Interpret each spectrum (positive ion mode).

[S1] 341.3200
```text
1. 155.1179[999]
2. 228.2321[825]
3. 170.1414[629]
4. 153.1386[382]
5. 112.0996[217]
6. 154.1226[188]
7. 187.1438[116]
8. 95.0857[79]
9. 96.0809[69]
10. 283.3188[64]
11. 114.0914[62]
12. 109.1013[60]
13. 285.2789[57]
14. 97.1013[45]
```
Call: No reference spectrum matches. No formula scored well. Low-mass fragments fit 109.1013 C8H13+, 96.0809 C6H10N+, 95.0857 C7H11+. Elutes at 1811 s.

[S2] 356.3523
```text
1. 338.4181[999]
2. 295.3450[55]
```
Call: The ion is C22H46NO2+. Much of the strong signal is not assigned to this ion. Elutes at 1814 s.

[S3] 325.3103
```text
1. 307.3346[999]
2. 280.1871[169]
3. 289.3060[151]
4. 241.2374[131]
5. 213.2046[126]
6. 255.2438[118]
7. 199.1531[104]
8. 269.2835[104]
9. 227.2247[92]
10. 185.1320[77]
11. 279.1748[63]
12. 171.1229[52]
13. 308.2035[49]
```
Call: The ion is C21H41O2+. This scan alone may not settle the call. Much of the strong signal is not assigned to this ion. Elutes at 1819 s.

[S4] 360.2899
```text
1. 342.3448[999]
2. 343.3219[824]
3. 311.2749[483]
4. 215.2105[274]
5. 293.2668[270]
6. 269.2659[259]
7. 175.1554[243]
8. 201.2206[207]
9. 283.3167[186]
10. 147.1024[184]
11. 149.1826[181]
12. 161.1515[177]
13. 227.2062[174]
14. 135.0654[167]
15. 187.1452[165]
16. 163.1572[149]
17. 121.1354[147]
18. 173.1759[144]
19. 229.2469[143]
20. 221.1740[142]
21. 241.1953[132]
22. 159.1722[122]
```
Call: The ion is C23H38NO2+. This scan alone may not settle the call. Much of the strong signal is not assigned to this ion. Elutes at 1821 s.

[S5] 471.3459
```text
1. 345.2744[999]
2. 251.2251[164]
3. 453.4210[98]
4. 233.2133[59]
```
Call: The ion is C30H47O4+. This scan alone may not settle the call. Much of the strong signal is not assigned to this ion. Elutes at 1837 s.

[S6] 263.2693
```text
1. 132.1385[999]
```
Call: Ion formula probably C14H35N2O2+. Elutes at 1868 s.
Assigned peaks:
132.1385 C7H18NO+

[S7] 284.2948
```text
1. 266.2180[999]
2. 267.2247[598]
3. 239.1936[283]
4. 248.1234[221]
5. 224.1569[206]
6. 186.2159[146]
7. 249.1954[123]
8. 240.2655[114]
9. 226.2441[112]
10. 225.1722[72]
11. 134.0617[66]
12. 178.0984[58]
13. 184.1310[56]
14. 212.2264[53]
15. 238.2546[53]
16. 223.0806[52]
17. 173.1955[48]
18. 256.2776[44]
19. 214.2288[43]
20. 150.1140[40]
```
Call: Ion formula probably C18H38NO+. Elutes at 1870 s.

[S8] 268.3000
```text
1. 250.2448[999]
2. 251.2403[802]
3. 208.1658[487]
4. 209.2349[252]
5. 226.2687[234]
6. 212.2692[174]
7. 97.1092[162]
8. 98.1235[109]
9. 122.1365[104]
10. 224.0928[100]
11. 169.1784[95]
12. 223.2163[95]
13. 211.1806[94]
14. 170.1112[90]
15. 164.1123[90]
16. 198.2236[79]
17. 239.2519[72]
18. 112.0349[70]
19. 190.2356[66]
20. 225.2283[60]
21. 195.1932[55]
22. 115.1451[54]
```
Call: Ion formula probably C18H38N+. Much of the strong signal is not assigned to this ion. Elutes at 1877 s.

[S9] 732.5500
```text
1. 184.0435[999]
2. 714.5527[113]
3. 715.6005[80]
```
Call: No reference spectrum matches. Formula candidates: C40H79NO8P+ (score 0.15, explains 61%). Elutes at 1878 s.

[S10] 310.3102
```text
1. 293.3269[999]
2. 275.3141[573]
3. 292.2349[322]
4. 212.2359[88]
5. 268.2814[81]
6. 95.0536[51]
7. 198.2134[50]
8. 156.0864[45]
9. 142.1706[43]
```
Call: Ion formula probably C20H40NO+. Much of the strong signal is not assigned to this ion. Elutes at 1893 s.

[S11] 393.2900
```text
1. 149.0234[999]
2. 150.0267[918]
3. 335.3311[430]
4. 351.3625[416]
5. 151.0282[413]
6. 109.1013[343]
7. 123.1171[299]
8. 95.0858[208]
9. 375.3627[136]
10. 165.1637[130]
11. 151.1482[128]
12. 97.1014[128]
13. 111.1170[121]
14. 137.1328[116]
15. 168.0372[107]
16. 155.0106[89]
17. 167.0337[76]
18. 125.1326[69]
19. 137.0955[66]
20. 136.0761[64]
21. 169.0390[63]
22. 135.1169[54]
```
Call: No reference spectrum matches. No formula scored well. Low-mass fragments fit 165.1637 C12H21+, 151.1482 C11H19+, 137.1328 C10H17+, 135.1169 C10H15+, 125.1326 C9H17+, 123.1171 C9H15+, 111.1170 C8H15+, 109.1013 C8H13+, 97.1014 C7H13+, 95.0858 C7H11+. Elutes at 1902 s.

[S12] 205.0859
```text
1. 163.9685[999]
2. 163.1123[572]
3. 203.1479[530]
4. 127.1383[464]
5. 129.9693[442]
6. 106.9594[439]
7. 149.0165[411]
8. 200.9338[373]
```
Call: Ion formula probably C12H13O3+. May be an in-source fragment. Elutes at 1908 s.

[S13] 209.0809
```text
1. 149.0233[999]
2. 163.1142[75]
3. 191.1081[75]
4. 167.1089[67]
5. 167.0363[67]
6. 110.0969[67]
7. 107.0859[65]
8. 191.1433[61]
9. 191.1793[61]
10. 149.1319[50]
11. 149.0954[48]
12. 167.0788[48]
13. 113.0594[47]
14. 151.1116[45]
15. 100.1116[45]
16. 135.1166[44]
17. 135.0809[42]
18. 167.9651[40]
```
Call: Ion formula probably C11H13O4+. Elutes at 1913 s.
Assigned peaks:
107.0859 C8H11+
113.0594 C6H9O2+ loss of C5H4O2
135.0809 C9H11O+ loss of C2H2O3
149.0233 C8H5O3+ loss of C3H8O

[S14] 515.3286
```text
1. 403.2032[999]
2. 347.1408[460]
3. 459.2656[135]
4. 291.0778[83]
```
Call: Ion C31H48O4P+, likely [M+H]+ of C31H47O4P; structure open. Elutes at 1919 s.
Assigned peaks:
291.0778 C15H16O4P+
347.1408 C19H24O4P+
403.2032 C23H32O4P+
459.2656 C27H40O4P+ loss of C4H8

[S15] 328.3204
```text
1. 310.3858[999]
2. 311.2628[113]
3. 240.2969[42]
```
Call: The ion is C20H42NO2+. Much of the strong signal is not assigned to this ion. Elutes at 1929 s.

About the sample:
Organism: Mus musculus; MERS coronavirus
Instrument: LTQ Orbitrap Velos
Run details: dose: 5x10^6 pfu; method: lipidomics LC-MS/MS positive mode, LTQ Orbitrap Velos, HSS T3; treatment: icMERS-CoV MA1 infection, 5x10^6 pfu; time: day 7; material: lung; strain: C57BL/6J-hDPP4
Data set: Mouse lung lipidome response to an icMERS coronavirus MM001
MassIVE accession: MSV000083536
